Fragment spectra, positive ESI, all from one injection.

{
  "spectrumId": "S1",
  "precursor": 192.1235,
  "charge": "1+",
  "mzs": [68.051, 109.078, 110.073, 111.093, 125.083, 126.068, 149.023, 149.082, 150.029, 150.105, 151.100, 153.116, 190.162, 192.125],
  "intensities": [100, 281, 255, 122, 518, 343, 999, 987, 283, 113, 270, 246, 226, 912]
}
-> Best ion formula, uncertain: C9H14N5+. The call may need more than this one scan. RT 28 s.
Peak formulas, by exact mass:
  192.125: C9H14N5+ precursor
  151.100: C7H11N4+ loss of C2H3N
  150.105: C8H12N3+ loss of CH2N2
  149.082: C7H9N4+ loss of C2H5N
  125.083: C5H9N4+ loss of C4H5N
  111.093: C6H11N2+ loss of C3H3N3
  110.073: C5H8N3+ loss of C4H6N2
  109.078: C6H9N2+ loss of C3H5N3
  68.051: C4H6N+

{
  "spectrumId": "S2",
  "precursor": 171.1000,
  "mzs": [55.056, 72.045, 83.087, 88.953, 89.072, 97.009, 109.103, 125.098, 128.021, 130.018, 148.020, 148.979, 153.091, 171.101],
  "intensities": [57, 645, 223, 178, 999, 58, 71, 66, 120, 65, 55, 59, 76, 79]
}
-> Unknown. RT 35 s.

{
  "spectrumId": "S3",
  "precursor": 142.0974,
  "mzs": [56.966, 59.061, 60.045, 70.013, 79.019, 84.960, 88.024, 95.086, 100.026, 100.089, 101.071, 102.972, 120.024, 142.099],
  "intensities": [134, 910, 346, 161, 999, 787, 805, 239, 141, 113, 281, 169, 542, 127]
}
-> C6H12N3O+; most likely C6H11N3O as [M+H]+. No structure assigned. Some main peaks are unassigned, so the spectrum may be mixed. RT 53 s.

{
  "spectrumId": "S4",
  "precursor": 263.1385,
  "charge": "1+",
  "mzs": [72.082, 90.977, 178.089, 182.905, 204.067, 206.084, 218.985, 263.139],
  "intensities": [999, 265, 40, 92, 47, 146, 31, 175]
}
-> Best ion formula, uncertain: C17H20NaO+. Another ion of the same compound would help confirm this. Some main peaks are unassigned, so the spectrum may be mixed. RT 78 s.

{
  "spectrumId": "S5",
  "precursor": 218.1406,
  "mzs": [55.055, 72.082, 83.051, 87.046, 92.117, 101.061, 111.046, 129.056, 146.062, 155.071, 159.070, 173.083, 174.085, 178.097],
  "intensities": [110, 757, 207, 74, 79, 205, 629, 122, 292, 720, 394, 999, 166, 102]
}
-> Best ion formula, uncertain: C10H20NO4+. The call may need more than this one scan. RT 67 s.
Peak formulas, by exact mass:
  155.071: C8H11O3+ loss of C2H9NO
  129.056: C6H9O3+ loss of C4H11NO
  111.046: C6H7O2+
  101.061: C5H9O2+
  87.046: C4H7O2+
  83.051: C5H7O+
  55.055: C4H7+

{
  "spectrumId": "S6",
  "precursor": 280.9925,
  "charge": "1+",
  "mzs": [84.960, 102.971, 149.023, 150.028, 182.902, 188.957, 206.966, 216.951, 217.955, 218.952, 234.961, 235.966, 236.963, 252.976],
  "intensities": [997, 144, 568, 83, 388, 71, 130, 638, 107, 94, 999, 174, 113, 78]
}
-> Likely inorganic or metal-containing ion. RT 42 s.

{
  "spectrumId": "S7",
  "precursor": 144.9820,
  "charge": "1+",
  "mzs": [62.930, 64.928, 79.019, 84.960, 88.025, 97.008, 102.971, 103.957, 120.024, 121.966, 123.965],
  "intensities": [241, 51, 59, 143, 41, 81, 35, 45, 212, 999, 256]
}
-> Likely inorganic or metal-containing ion. RT 40 s.

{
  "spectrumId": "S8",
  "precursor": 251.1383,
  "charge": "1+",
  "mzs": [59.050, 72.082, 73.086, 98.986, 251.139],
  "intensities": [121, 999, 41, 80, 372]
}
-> Best ion formula, uncertain: C13H19N2O3+. RT 53 s.
Peak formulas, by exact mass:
  251.139: C13H19N2O3+ precursor
  72.082: C4H10N+
  59.050: C3H7O+

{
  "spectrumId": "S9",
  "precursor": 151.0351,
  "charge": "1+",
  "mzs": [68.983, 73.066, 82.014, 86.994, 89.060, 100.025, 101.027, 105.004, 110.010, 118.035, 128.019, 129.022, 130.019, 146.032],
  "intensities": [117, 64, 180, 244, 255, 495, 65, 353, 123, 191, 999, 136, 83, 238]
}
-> Likely magnesium adduct ion: MgC5H7N2O2+. RT 41 s.

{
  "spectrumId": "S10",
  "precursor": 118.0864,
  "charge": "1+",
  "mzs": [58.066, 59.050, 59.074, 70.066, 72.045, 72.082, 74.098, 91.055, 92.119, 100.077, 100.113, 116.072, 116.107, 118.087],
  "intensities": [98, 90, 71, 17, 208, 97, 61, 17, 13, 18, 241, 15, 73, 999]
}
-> Composition C5H12NO2+; not identified further. RT 48 s.
Peak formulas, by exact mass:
  118.087: C5H12NO2+ precursor
  100.077: C5H10NO+ loss of H2O
  74.098: C4H12N+ loss of CO2
  72.082: C4H10N+ loss of CH2O2
  72.045: C3H6NO+ loss of C2H6O
  70.066: C4H8N+ loss of CH4O2
  59.050: C3H7O+ loss of C2H5NO
  58.066: C3H8N+ loss of C2H4O2

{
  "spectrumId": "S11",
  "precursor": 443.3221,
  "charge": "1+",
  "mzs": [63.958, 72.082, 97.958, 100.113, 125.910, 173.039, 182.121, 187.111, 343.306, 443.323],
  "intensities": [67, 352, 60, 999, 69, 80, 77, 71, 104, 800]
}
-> C22H43N4O5+; most likely C22H42N4O5 as [M+H]+. No structure assigned. A better scan would help confirm this. RT 55 s.
Peak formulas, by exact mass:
  443.323: C22H43N4O5+ precursor
  343.306: C18H39N4O2+
  100.113: C6H14N+
  72.082: C4H10N+
Possible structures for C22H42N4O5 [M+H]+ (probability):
  NCCCCCCNC(=O)CCCCC(=O)NCCCCCCNC(=O)CCC(=O)O (in silico): 13%
  other: 87%

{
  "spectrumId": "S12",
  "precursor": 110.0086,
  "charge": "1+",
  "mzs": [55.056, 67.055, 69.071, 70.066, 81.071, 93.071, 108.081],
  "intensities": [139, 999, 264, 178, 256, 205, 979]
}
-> Unassigned. RT 59 s.

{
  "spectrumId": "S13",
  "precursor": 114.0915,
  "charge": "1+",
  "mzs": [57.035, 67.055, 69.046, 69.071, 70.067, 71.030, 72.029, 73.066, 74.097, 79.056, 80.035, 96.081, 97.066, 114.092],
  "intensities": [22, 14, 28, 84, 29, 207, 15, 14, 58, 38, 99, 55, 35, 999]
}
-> C6H12NO+; most likely C6H11NO as [M+H]+. No structure assigned. RT 47 s.

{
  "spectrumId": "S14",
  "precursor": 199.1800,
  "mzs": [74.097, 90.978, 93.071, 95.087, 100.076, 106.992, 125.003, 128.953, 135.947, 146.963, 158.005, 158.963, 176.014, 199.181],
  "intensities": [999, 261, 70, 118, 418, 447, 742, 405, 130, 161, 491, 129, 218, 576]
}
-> C11H23N2O+; most likely C11H22N2O as [M+H]+. No structure assigned. Some main peaks are unassigned, so the spectrum may be mixed. RT 44 s.

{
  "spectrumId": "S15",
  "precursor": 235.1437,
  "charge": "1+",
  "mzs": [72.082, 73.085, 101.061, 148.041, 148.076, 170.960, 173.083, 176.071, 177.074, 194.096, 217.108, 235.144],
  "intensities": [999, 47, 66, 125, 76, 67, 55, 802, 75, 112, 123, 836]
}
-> C13H19N2O2+; most likely C13H18N2O2 as [M+H]+. No structure assigned. RT 52 s.
Peak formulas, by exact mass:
  235.144: C13H19N2O2+ precursor
  176.071: C10H10NO2+ loss of C3H9N
  148.076: C9H10NO+ loss of C4H9NO
  148.041: C8H6NO2+ loss of C5H13N
  101.061: C5H9O2+
  72.082: C4H10N+

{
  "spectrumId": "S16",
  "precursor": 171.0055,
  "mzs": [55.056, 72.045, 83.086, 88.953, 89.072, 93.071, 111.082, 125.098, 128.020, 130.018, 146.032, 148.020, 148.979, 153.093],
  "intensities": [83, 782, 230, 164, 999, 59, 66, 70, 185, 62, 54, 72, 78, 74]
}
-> Best ion formula, uncertain: C8H4NaO3+. Another ion of the same compound would help confirm this. Some main peaks are unassigned, so the spectrum may be mixed. RT 34 s.

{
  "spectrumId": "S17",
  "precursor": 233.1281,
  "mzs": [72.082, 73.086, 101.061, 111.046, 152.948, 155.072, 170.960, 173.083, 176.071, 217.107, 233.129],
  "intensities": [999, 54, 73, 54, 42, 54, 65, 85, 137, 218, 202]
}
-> Formula candidates: C13H17N2O2+ 0.87. The first would be C13H16N2O2 as [M+H]+. Under C13H17N2O2+: assigned ions: 176.071 C10H10NO2+, 111.046 C6H7O2+, 101.061 C5H9O2+, 72.082 C4H10N+. RT 70 s.

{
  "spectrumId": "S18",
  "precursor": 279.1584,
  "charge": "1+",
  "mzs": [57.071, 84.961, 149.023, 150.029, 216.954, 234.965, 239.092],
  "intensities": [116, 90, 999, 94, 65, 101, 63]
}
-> Formula candidates: C16H23O4+ 0.65. The first would be C16H22O4 as [M+H]+. Under C16H23O4+: peaks explained: 149.023 C8H5O3+, 57.071 C4H9+. RT 44 s.

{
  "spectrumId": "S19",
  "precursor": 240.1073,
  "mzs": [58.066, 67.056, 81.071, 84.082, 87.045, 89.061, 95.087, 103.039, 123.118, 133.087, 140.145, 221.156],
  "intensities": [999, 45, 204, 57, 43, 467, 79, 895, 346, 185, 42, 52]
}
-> Formula candidates: C8H18NO7+ 0.67. Under C8H18NO7+: fragment formulas: 133.087 C6H13O3+, 103.039 C4H7O3+, 95.087 C7H11+, 89.061 C4H9O2+, 87.045 C4H7O2+, 81.071 C6H9+, 67.056 C5H7+. RT 30 s.

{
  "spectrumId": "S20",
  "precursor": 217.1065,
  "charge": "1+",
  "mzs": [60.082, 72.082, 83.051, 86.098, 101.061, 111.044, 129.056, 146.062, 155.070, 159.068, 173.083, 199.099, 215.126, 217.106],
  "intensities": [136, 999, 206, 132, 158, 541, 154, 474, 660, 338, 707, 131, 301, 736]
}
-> By mass alone: 86.098 C5H12N+, 83.051 C5H7O+, 72.082 C4H10N+, 60.082 C3H10N+. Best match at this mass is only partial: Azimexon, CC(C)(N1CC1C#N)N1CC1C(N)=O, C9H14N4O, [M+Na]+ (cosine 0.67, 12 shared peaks). RT 66 s.

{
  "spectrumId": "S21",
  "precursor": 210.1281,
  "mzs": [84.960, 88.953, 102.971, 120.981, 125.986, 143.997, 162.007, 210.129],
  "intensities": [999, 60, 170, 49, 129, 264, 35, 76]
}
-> Likely calcium adduct ion: CaC11H22O+. RT 49 s.

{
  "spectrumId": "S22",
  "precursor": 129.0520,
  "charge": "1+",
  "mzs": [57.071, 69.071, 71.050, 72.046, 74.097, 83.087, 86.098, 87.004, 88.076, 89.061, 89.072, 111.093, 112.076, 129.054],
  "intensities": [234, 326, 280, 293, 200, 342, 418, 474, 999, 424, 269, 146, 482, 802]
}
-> Mass differences fit C3H6 to 87.004. By mass alone: 89.061 C4H9O2+, 57.071 C4H9+. Possible markers: 89.061 (polyethylene glycol unit). RT 44 s.

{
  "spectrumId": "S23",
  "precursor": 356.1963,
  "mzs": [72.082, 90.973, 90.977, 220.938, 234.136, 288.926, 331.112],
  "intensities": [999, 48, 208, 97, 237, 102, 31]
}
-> By mass alone: 72.082 C4H10N+. Formula candidates: C20H26N3O3+ 0.19. RT 47 s.

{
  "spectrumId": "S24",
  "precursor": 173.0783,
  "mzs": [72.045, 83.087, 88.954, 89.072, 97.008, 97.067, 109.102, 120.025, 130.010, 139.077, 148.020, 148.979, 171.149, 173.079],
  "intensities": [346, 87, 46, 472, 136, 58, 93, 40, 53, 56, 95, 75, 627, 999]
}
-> Best ion formula, uncertain: C6H14NaO4+. The call may need more than this one scan. Some main peaks are unassigned, so the spectrum may be mixed. RT 40 s.

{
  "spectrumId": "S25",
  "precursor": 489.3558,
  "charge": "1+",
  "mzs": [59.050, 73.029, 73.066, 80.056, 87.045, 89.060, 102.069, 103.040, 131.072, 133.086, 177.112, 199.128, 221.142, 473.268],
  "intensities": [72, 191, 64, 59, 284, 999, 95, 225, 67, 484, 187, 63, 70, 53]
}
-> By mass alone: 103.040 C4H7O3+, 89.060 C4H9O2+, 87.045 C4H7O2+, 73.066 C4H9O+, 73.029 C3H5O2+, 59.050 C3H7O+. Possible markers: 89.060 (polyethylene glycol unit). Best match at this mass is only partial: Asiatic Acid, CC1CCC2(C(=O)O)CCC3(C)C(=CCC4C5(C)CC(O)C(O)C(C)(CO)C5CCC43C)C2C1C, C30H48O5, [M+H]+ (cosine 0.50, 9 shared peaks). RT 29 s.

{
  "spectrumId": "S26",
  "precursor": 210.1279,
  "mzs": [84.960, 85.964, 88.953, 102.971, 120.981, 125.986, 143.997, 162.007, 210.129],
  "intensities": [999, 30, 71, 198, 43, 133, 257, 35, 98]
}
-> Likely calcium adduct ion: CaC11H22O+. RT 91 s.

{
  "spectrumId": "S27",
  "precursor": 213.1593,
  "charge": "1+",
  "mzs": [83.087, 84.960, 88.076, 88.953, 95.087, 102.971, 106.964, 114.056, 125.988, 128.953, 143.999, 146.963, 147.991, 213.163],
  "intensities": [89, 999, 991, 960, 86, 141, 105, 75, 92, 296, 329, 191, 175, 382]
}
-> Best ion formula, uncertain: C11H21N2O2+. The call may need more than this one scan. Some main peaks are unassigned, so the spectrum may be mixed. RT 34 s.

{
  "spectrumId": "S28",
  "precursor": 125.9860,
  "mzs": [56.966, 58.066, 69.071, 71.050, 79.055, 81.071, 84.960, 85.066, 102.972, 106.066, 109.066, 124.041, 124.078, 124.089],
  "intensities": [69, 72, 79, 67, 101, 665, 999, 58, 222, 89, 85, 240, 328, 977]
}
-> Unassigned. RT 81 s.

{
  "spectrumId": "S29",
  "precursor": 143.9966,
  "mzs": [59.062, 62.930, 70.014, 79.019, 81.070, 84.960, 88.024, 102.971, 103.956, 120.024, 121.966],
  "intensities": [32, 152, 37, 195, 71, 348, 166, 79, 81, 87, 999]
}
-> Likely inorganic or metal-containing ion. A better scan would help confirm this. RT 65 s.

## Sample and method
Species named by the depositors: Law enforcement seizures, Powder
Study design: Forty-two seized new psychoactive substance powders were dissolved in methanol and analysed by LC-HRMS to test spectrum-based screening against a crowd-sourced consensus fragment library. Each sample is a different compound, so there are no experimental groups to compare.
Extract: methanol
Material: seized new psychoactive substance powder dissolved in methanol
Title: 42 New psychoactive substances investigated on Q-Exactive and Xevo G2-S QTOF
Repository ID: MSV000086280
